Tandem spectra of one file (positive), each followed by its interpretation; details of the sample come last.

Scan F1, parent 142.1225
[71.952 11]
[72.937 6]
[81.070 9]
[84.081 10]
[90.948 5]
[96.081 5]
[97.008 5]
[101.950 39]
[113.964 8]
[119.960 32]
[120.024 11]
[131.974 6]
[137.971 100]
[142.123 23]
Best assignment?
The ion is C8H16NO+. Some main peaks are unassigned, so the spectrum may be mixed. Eluted at 15.9 min.

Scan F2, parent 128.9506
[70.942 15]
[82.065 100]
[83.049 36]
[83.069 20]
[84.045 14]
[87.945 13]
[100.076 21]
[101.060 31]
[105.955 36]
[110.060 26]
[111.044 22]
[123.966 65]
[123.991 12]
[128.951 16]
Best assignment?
Formula: undetermined. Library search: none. Eluted at 16.0 min.

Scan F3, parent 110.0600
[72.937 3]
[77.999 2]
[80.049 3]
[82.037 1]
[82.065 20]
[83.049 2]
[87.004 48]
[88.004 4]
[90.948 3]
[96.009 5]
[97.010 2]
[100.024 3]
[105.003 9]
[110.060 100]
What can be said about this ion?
Losses from the precursor: CO to 82.065. The ion is C6H8NO+. This ion alone may not settle the call. Eluted at 16.0 min.

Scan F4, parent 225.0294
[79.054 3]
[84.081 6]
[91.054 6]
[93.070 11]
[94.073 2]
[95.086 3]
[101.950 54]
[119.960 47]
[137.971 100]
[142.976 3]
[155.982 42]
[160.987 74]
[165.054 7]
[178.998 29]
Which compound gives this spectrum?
Likely inorganic or metal-containing ion. Estimated probability 0.80. Eluted at 16.0 min.

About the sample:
Organism or sample type: Solanum lycopersicum
MS platform: Q Exactive
Preparation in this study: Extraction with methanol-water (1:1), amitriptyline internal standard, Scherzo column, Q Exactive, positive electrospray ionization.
Sample metadata: extract: methanol-water (1:1); method: Scherzo column, positive ESI, Q Exactive; material: Roots
Dataset: Tomato Endophyte Positive Mode
Repository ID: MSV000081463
